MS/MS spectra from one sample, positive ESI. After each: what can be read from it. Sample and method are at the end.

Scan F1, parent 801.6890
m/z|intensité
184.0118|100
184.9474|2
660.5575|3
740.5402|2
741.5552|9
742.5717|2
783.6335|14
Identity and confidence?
Ion formula C46H94N2O6P+; adduct and structure open. This scan alone may not settle the call. Retention 1444 s.

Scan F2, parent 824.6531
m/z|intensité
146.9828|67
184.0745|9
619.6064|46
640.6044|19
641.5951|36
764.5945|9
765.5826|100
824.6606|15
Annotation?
Ion formula probably C46H92NNaO7P+. Likely class: Glycerophospholipids. Retention 1449 s.
Annotated peaks: m/z 146.9828 C2H5NaO4P+ | m/z 619.6064 C41H79O3+ | m/z 764.5945 C43H84NNaO6P+ loss of C3H8O | m/z 765.5826 C43H83NaO7P+ loss of C3H9N | m/z 824.6606 C46H92NNaO7P+ precursor

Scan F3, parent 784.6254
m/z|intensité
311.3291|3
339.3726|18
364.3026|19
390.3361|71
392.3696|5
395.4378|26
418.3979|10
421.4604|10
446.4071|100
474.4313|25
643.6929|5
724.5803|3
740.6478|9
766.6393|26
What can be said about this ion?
Probably PE 40:1, C45H88NO8P, as [M+H-H2O]+. Retention 1448 s.

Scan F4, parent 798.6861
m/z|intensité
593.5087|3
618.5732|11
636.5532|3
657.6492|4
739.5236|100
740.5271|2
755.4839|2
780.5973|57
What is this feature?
Ion formula probably C47H92NO8+. This scan alone may not settle the call. Some main peaks are unassigned, so the spectrum may be mixed. Retention 1451 s.

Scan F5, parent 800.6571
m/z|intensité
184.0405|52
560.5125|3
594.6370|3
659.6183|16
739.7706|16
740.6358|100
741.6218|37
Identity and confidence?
Probably PC O-38:2, C46H90NO7P, as [M+H]+. This scan alone may not settle the call. Retention 1445 s.
Annotated peaks: m/z 184.0405 C11H6NO2+ | m/z 740.6358 C44H87NO5P+ loss of C2H4O2 | m/z 741.6218 C44H86O6P+ loss of C2H5NO

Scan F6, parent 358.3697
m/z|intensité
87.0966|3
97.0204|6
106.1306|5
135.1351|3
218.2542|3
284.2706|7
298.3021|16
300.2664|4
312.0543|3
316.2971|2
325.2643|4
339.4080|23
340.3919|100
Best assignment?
Ion formula probably C22H48NO2+. Some main peaks are unassigned, so the spectrum may be mixed. Retention 1449 s.

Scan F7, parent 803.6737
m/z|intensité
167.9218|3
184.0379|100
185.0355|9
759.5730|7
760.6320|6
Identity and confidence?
A weak lead: PC O-38:1, C46H92NO7P, [M+H]+. What was isolated is the M+1 isotope of that ion. Retention 1446 s.

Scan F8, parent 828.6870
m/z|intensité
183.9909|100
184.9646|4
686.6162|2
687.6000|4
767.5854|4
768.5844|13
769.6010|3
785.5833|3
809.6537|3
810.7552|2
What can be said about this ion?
Ion formula probably C48H95NO7P+. This scan alone may not settle the call. Retention 1447 s.

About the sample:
Organism or sample type: Homo sapiens
Instrument: LTQ Orbitrap Velos
Study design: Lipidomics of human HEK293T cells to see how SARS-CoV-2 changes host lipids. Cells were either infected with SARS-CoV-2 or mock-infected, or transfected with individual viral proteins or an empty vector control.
Run details: material: cells; strain: HEK293T; time: 48 h; treatment: viral protein NSP13 plasmid
Title: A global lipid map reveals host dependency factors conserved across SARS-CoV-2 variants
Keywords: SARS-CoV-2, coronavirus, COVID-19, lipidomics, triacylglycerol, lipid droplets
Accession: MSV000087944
